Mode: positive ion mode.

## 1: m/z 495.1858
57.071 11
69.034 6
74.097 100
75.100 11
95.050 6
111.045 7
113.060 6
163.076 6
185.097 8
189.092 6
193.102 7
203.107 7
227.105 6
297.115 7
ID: Fragments with one fitting formula: 113.060 C6H9O2+, 111.045 C6H7O2+, 74.097 C4H12N+, 69.034 C4H5O+. Formula: undetermined. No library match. RT = 314 s

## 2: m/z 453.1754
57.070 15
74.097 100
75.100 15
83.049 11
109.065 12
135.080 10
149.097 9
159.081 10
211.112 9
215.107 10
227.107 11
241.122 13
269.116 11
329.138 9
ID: Tentative composition C22H29O10+. This ion alone may not settle the call. Much of the strong signal is not assigned to this ion. RT = 315 s

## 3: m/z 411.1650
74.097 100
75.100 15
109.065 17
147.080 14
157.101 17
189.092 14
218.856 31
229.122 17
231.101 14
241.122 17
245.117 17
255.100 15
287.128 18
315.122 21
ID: Tentative composition C20H27O9+. (p = 0.59). RT = 322 s.
Peaks: 245.117 C15H17O3+; 241.122 C16H17O2+; 229.122 C15H17O2+; 189.092 C12H13O2+; 157.101 C12H13+; 147.080 C10H11O+; 109.065 C7H9O+

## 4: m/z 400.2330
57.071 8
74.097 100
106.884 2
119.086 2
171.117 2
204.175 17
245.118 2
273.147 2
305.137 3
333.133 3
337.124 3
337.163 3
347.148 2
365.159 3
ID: Tentative composition C20H34NO7+. This ion alone may not settle the call. (p = 0.75). RT = 322 s.
Peaks: 204.175 C14H22N+; 74.097 C4H12N+; 57.071 C4H9+

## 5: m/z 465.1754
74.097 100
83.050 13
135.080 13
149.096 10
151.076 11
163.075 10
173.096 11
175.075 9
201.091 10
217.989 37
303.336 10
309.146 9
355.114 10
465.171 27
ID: Fragments with one fitting formula: 173.096 C12H13O+, 83.050 C5H7O+, 74.097 C4H12N+. Formula: undetermined. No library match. RT = 324 s

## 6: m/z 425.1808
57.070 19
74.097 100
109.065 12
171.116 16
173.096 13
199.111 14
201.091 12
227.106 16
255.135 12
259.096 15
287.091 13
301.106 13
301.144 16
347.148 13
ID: Tentative composition C21H29O9+. This scan alone may not settle the call. RT = 324 s

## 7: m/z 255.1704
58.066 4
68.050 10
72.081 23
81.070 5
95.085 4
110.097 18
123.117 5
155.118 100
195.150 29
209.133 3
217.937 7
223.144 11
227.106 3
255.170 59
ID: Likely formula C13H22N2O3 ([M+H]+, ion C13H23N2O3+). (p = 0.85). RT = 327 s.
Peaks: 255.170 precursor; 223.144 C12H19N2O2+ (loss of CH4O); 195.150 C11H19N2O+ (loss of C2H4O2); 155.118 C8H15N2O+; 123.117 C9H15+; 110.097 C7H12N+; 95.085 C7H11+; 81.070 C6H9+; 72.081 C4H10N+; 68.050 C4H6N+

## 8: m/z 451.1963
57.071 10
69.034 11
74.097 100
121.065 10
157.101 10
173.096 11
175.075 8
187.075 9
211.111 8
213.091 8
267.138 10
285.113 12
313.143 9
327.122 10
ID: Tentative composition C23H31O9+. This scan alone may not settle the call. Much of the strong signal is not assigned to this ion. RT = 331 s

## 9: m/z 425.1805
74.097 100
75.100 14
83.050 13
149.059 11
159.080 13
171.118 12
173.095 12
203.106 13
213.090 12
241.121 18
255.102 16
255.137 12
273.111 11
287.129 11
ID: Tentative composition C21H29O9+. This scan alone may not settle the call. RT = 333 s

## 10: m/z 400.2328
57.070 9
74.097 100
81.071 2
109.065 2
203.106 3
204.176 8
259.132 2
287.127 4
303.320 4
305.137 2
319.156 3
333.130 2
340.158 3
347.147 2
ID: Fragments with one fitting formula: 74.097 C4H12N+, 57.070 C4H9+. Formula: undetermined. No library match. RT = 334 s

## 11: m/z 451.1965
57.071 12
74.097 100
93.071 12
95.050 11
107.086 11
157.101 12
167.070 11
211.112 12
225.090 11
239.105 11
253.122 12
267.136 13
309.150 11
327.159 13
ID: Tentative composition C23H31O9+. This ion alone may not settle the call. RT = 349 s

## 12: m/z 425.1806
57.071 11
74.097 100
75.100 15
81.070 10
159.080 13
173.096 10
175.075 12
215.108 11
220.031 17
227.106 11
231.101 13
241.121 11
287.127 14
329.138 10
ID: Tentative composition C21H29O9+. RT = 351 s

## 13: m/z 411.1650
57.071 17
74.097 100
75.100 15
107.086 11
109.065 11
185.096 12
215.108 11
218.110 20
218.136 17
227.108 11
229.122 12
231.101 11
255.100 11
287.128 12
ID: Likely formula C20H26O9 ([M+H]+, ion C20H27O9+). (p = 0.93). RT = 355 s.
Peaks: 287.128 C17H19O4+; 231.101 C14H15O3+; 229.122 C15H17O2+; 227.108 C15H15O2+; 218.110 C17H14+•; 215.108 C14H15O2+; 185.096 C13H13O+; 109.065 C7H9O+; 107.086 C8H11+; 57.071 C4H9+

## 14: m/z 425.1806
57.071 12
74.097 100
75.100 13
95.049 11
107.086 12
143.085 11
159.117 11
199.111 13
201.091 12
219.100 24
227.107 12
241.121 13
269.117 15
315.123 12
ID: Tentative composition C21H29O9+. RT = 358 s

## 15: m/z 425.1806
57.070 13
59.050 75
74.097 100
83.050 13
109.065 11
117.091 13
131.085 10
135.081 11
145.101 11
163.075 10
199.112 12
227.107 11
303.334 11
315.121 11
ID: Tentative composition C21H29O9+. (p = 0.63). RT = 365 s.
Peaks: 227.107 C15H15O2+; 199.112 C14H15O+; 145.101 C11H13+; 135.081 C9H11O+; 131.085 C10H11+; 117.091 C6H13O2+; 109.065 C7H9O+; 83.050 C5H7O+; 59.050 C3H7O+; 57.070 C4H9+

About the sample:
Source given for the study: environmental samples
Acquired on: Q Exactive
Material: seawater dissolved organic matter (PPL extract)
Method: LC-MS/MS positive mode, Q Exactive
Setting: CTD cast seawater
Study: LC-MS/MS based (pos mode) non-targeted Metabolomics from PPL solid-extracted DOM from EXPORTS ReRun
Tags: dom, EXPORTS, Marine Metabolomics
